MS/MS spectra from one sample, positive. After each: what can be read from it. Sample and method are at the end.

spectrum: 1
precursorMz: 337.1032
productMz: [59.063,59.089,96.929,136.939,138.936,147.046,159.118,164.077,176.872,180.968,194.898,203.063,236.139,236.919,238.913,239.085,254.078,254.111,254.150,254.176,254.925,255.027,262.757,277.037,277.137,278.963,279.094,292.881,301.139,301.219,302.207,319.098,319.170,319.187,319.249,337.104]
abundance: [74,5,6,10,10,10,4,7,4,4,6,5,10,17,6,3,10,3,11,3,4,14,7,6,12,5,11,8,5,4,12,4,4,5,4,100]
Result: Best ion formula, uncertain: C18H18NaO5+. Another ion of the same compound would help confirm this. Eluted at 0.5 min.

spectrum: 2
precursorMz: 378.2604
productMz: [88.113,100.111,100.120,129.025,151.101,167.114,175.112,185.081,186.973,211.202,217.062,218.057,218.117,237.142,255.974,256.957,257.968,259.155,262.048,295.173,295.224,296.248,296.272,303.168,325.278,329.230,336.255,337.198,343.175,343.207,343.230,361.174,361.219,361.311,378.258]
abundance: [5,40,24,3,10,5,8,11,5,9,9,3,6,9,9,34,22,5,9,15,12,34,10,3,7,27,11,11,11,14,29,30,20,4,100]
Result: Low-mass fragments fit 100.111 C6H14N+, 88.113 C5H14N+. Eluted at 1.1 min.

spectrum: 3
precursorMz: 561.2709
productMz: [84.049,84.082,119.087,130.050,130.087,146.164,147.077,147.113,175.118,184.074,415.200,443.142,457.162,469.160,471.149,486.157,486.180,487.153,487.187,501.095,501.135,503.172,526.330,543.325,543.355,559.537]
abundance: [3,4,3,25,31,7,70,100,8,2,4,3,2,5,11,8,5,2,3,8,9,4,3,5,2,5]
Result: Low-mass fragments fit 146.164 C7H20N3+, 130.050 C5H8NO3+. Eluted at 0.7 min.

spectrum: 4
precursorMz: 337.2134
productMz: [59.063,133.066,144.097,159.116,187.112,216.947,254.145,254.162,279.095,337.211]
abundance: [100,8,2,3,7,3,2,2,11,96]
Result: Best ion formula, uncertain: C18H34KO3+. Another ion of the same compound would help confirm this. Some main peaks are unassigned, so the spectrum may be mixed. Eluted at 1.1 min.

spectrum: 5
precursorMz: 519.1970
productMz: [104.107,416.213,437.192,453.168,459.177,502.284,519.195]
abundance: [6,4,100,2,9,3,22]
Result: Tentative formulas, best first: C25H31N2O10+, score 0.14. Low-mass fragments fit 104.107 C5H14NO+. Eluted at 0.7 min.

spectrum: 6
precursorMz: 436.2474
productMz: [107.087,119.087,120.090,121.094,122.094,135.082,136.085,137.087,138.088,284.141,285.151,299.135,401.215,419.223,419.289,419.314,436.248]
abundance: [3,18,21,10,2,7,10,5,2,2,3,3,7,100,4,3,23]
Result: Losses from the precursor: NH3 to 419.223. Low-mass fragments fit 135.082 C9H11O+, 119.087 C9H11+. Eluted at 0.7 min.

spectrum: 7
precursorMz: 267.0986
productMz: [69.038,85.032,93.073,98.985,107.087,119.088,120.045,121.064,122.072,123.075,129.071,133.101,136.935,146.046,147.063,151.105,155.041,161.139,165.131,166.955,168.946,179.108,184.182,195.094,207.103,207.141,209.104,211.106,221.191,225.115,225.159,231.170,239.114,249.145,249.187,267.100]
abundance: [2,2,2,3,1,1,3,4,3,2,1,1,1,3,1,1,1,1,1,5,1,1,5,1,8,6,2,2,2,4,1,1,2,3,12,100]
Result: Low-mass fragments fit 133.101 C10H13+, 107.087 C8H11+. Eluted at 0.5 min.

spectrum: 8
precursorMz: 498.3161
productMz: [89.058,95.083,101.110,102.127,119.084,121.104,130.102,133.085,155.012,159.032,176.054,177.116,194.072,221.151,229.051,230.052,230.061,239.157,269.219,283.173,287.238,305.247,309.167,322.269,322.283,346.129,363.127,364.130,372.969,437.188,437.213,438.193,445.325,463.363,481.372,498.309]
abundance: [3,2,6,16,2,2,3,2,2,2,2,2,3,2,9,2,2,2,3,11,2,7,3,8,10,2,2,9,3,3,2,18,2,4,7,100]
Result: Losses from the precursor: C6H8O6 to 322.283. Low-mass fragments fit 102.127 C6H16N+. Eluted at 0.8 min.

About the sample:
Organism: Mus musculus
Genotype: knockout
Method: QTOF positive mode
Material: liver
Medium: high fat diet for 10 weeks
Data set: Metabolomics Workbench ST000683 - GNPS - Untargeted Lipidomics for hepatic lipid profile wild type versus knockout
Keywords: Metabolomics Workbench, ST000683, MS analysis
MassIVE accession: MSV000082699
